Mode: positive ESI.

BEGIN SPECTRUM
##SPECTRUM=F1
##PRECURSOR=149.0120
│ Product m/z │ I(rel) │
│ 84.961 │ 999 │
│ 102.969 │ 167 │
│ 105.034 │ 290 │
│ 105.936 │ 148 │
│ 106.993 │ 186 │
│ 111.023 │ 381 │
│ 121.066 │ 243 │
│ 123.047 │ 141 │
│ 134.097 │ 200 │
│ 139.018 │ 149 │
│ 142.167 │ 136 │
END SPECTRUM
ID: Not annotated. Observed at 581 s. Collision energy 30.

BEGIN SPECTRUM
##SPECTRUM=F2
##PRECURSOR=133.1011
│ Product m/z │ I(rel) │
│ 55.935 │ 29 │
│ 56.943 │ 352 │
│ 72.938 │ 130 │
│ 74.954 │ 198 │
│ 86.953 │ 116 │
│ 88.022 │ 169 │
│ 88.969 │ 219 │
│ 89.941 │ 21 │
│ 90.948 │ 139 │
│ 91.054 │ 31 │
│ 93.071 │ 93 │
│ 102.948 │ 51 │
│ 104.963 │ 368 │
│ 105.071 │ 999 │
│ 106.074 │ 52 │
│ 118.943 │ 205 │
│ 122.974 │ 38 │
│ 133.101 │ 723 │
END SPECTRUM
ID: Fragments: 105.071 C8H9+, 93.071 C7H9+. Ion formula C10H13+; adduct and structure open. Some main peaks are unassigned, so the spectrum may be mixed. Observed at 578 s. Collision energy 30.

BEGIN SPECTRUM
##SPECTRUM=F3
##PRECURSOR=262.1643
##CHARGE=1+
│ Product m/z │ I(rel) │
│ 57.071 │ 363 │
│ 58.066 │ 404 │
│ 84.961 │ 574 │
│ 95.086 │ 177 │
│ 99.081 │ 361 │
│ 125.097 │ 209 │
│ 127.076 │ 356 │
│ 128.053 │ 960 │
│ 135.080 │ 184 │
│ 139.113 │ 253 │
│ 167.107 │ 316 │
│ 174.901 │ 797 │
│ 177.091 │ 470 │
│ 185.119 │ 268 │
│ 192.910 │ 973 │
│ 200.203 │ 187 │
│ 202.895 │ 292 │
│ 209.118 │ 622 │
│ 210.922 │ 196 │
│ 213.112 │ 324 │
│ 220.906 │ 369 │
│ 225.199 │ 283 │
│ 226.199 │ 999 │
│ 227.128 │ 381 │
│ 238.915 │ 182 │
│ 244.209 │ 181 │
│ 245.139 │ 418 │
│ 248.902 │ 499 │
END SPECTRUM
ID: Ion formula C12H24NO5+; adduct and structure open. Observed at 574 s. Collision energy 30.

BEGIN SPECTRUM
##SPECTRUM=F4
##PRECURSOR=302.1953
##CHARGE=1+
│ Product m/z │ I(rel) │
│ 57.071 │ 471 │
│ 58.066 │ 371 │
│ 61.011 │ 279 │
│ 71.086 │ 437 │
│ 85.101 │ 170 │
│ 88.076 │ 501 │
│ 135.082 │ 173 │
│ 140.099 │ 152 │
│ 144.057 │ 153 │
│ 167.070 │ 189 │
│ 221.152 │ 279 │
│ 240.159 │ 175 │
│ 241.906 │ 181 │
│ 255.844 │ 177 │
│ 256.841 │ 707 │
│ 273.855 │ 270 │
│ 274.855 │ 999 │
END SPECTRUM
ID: Best ion formula, uncertain: C15H28NO5+. A better scan would help confirm this. Observed at 581 s. Collision energy 30.

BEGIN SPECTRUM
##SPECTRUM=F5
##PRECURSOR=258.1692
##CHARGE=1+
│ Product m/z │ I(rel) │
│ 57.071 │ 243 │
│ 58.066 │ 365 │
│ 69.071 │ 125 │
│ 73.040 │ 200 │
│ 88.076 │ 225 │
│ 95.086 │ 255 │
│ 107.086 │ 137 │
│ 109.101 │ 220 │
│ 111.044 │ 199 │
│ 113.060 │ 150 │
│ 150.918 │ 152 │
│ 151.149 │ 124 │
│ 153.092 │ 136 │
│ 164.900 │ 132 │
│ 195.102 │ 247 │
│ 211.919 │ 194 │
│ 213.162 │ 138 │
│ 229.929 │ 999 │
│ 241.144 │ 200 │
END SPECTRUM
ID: Main product ions: 195.102 C11H15O3+, 109.101 C8H13+, 95.086 C7H11+, 88.076 C4H10NO+, 58.066 C3H8N+, 57.071 C4H9+. Best ion formula, uncertain: C13H24NO4+. Confidence 0.80. Observed at 577 s. Collision energy 30.

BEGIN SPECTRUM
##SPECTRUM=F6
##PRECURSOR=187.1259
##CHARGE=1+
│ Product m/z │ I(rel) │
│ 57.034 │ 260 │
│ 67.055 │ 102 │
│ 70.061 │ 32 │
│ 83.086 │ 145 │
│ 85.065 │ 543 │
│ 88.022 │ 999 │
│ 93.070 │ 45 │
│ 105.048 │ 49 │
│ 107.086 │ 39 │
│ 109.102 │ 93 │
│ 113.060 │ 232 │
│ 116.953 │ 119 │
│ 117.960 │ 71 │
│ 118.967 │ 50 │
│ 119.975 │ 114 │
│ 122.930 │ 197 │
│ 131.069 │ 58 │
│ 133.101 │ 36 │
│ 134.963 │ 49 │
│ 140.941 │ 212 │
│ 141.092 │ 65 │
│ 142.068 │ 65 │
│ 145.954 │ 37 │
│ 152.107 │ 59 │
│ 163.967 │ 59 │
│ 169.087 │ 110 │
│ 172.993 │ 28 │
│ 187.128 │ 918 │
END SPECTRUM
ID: Fragment formulas: 109.102 C8H13+, 88.022 C3H6NS+, 83.086 C6H11+, 67.055 C5H7+. Best ion formula, uncertain: C9H19N2S+. Observed at 580 s. Collision energy 30.

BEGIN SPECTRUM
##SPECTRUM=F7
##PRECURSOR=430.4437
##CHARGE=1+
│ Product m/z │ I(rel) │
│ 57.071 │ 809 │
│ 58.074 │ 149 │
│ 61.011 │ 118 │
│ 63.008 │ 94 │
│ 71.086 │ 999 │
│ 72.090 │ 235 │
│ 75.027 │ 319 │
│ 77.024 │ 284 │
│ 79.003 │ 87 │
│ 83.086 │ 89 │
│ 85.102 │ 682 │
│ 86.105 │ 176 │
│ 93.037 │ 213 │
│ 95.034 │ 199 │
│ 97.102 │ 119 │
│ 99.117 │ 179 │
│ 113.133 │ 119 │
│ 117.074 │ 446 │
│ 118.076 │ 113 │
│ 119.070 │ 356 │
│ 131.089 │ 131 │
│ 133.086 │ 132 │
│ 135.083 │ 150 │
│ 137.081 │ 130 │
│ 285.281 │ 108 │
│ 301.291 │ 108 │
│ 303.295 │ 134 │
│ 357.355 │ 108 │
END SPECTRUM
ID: Low-mass fragments fit 133.086 C6H13O3+, 119.070 C5H11O3+, 113.133 C8H17+, 99.117 C7H15+, 97.102 C7H13+, 85.102 C6H13+, 77.024 C2H5O3+, 71.086 C5H11+. Observed at 578 s. Collision energy 30.

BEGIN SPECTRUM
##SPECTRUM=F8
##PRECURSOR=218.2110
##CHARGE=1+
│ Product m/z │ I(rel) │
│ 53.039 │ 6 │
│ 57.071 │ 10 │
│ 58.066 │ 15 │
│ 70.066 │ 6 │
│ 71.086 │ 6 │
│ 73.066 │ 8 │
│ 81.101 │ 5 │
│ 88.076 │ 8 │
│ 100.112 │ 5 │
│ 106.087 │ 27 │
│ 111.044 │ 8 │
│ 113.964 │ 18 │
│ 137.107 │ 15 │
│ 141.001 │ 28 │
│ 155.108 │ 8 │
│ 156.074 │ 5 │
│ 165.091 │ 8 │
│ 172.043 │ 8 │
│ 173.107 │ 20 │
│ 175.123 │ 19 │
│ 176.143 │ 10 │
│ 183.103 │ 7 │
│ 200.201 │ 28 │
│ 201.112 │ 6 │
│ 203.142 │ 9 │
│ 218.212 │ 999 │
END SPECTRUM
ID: Main product ions: 200.201 C12H26NO+, 73.066 C4H9O+, 71.086 C5H11+, 57.071 C4H9+, 53.039 C4H5+. Ion formula C12H28NO2+; adduct and structure open. Observed at 574 s. Collision energy 30.

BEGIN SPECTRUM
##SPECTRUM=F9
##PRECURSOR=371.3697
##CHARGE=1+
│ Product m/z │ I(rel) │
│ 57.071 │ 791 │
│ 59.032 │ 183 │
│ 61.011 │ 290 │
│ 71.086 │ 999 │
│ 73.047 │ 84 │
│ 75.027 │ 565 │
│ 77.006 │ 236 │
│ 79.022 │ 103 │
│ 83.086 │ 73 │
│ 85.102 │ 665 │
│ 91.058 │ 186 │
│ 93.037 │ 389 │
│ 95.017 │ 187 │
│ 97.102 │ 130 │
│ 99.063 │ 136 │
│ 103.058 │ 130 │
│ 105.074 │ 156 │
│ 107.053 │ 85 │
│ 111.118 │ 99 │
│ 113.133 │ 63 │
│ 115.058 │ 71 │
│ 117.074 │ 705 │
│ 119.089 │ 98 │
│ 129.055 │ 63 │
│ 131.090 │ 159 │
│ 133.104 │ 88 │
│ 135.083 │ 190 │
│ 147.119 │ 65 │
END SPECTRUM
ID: Low-mass fragments fit 129.055 C6H9O3+, 113.133 C8H17+, 111.118 C8H15+, 97.102 C7H13+, 85.102 C6H13+, 83.086 C6H11+, 71.086 C5H11+. Observed at 581 s. Collision energy 30.

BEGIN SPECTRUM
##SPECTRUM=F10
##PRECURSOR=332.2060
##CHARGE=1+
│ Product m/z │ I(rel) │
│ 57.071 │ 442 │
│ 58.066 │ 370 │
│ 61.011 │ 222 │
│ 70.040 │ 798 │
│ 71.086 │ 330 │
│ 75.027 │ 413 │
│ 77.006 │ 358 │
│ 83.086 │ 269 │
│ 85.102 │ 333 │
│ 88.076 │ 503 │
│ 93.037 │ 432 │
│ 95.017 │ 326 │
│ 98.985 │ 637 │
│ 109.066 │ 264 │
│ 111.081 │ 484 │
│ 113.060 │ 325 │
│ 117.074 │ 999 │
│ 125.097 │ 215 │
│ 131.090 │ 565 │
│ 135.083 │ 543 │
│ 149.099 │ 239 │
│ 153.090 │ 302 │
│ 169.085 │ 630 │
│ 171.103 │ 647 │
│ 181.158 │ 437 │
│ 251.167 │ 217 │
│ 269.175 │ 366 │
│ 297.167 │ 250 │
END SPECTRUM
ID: Low-mass fragments fit 125.097 C8H13O+, 113.060 C6H9O2+, 111.081 C7H11O+, 88.076 C4H10NO+, 85.102 C6H13+, 83.086 C6H11+, 71.086 C5H11+, 70.040 C2H4N3+. Observed at 577 s. Collision energy 30.

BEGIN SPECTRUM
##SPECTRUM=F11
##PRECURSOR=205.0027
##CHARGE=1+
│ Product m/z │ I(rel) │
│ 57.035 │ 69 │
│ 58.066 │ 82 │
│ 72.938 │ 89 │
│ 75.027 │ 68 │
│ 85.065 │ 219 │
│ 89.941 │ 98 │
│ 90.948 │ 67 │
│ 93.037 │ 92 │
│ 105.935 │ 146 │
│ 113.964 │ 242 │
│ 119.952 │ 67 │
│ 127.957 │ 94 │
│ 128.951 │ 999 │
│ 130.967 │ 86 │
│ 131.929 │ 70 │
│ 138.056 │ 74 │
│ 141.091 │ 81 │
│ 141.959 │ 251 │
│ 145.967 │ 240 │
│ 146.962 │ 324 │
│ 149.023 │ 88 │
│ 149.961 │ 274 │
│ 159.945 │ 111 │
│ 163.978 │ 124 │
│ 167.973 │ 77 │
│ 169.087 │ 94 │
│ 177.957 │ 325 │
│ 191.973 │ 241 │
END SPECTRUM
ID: Likely inorganic or metal-containing ion. Confidence 0.80. Observed at 581 s. Collision energy 30.

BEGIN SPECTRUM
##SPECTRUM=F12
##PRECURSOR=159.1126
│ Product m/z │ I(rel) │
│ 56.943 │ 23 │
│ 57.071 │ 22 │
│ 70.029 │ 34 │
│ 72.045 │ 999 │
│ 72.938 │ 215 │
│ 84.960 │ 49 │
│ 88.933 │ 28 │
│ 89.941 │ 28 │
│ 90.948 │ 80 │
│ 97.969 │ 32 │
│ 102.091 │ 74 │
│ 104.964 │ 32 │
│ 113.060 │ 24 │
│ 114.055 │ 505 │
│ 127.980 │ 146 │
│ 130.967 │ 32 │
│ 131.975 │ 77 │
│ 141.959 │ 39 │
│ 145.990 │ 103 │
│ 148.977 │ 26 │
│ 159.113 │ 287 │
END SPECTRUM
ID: Assigned ions: 114.055 C5H8NO2+, 102.091 C5H12NO+, 72.045 C3H6NO+. Tentatively N,N-dimethylmorpholine-4-carboxamide, CN(C)C(=O)N1CCOCC1 (C7H14N2O2, [M+H]+). Confidence 0.55. Observed at 577 s. Collision energy 30.
Chance of each structure for C7H14N2O2 [M+H]+: N,N-dimethylmorpholine-4-carboxamide, CN(C)C(=O)N1CCOCC1 (0.55); none of these (0.45)

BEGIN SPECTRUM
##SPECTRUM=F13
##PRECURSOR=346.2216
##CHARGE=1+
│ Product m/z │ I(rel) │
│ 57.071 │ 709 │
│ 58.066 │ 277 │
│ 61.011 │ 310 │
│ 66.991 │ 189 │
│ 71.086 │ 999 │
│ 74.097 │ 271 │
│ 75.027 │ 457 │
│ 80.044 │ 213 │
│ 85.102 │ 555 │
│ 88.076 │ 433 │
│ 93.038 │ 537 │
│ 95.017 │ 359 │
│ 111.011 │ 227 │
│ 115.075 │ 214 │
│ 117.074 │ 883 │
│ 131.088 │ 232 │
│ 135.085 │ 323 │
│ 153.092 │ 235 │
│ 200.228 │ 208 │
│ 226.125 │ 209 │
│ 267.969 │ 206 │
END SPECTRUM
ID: Best ion formula, uncertain: C17H32NO6+. A better scan would help confirm this. Some main peaks are unassigned, so the spectrum may be mixed. Observed at 582 s. Collision energy 30.

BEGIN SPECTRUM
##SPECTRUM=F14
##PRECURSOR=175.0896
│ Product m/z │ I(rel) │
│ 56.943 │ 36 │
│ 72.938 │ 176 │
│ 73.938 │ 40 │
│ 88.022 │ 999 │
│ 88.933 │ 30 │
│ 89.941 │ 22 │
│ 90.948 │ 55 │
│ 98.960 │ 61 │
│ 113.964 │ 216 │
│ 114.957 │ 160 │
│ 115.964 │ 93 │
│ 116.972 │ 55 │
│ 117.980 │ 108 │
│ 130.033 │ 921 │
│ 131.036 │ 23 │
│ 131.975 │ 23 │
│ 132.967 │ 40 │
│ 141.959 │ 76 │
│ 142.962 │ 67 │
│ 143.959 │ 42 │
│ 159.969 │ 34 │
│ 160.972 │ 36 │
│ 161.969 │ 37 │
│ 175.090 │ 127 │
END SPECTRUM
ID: Fragments: 130.033 C5H8NOS+, 88.022 C3H6NS+. Tentatively N,N-dimethylmorpholine-4-carbothioamide, CN(C)C(=S)N1CCOCC1 (C7H14N2OS, [M+H]+). Confidence 0.54. Observed at 579 s. Collision energy 30.
Chance of each structure for C7H14N2OS [M+H]+: N,N-dimethylmorpholine-4-carbothioamide, CN(C)C(=S)N1CCOCC1 (0.54); none of these (0.46)

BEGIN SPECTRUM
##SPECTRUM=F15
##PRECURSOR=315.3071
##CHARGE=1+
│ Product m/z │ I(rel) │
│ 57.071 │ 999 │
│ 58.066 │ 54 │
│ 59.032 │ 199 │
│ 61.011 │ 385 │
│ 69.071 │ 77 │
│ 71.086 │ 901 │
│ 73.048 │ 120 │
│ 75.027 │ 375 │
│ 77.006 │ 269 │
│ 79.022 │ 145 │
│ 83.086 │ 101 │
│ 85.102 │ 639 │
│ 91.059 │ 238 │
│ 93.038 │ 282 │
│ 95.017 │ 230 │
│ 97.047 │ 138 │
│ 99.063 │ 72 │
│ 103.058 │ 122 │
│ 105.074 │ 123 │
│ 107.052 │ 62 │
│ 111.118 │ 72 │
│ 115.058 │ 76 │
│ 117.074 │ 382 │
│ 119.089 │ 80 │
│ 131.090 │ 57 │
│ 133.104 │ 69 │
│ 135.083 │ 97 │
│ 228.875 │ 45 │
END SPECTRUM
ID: Low-mass fragments fit 111.118 C8H15+, 85.102 C6H13+, 83.086 C6H11+, 71.086 C5H11+. Observed at 579 s. Collision energy 30.

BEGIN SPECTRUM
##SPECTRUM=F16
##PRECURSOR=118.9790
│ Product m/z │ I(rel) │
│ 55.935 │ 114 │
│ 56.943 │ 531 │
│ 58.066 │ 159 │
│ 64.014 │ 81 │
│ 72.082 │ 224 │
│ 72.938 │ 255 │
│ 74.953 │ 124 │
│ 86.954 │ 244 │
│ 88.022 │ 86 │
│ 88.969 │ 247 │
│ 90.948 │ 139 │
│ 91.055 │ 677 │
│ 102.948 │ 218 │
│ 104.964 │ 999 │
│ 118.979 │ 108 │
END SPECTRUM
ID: Likely inorganic or metal-containing ion. A better scan would help confirm this. Confidence 0.78. Observed at 575 s. Collision energy 30.

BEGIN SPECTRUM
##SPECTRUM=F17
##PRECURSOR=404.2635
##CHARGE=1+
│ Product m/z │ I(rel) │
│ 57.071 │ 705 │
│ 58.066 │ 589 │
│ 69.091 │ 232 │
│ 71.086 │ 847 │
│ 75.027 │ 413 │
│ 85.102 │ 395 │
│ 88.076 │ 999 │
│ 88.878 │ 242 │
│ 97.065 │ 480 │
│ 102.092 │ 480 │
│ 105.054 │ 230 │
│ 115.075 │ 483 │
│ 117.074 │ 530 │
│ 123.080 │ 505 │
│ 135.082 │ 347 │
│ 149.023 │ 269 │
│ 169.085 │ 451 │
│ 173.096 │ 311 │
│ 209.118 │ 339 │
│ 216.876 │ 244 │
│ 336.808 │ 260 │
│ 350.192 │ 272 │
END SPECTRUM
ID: Best ion formula, uncertain: C20H38NO7+. A better scan would help confirm this. Confidence 0.77. Observed at 581 s. Collision energy 30.

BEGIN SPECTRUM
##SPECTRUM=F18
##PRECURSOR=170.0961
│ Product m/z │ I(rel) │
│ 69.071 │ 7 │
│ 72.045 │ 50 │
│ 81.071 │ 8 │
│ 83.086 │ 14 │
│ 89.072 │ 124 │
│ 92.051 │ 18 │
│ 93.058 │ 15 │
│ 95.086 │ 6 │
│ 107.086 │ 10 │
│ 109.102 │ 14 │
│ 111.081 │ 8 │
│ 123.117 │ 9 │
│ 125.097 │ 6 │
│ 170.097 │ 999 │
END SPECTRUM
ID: Fragment formulas: 92.051 C6H6N+, 81.071 C6H9+. Ion formula C12H12N+; adduct and structure open. Observed at 576 s. Collision energy 30.

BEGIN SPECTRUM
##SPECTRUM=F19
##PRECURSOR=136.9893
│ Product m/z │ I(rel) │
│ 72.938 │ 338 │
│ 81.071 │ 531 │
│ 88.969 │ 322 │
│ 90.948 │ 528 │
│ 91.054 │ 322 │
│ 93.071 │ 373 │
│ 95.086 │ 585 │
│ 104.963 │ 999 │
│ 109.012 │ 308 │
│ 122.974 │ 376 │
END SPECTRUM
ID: Probably not a sample metabolite as such: iron adduct ion, FeC2H9O3+. Confidence 0.97. Observed at 576 s. Collision energy 30.

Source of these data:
Organism or sample type: Homo sapiens
Mass spectrometer: Agilent 6545 QTOF
Preparation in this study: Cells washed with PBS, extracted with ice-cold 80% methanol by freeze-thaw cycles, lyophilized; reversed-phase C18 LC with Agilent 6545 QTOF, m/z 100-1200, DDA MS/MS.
Run details: genotype: control (empty vector); extract: 80% methanol; material: breast cancer cells; strain: MDA-MB-231; chromatography: Reversed phase; Agilent InfityLab Poroshell 120 SB-C18 (100 x 2.1mm, 2.7um)
Dataset: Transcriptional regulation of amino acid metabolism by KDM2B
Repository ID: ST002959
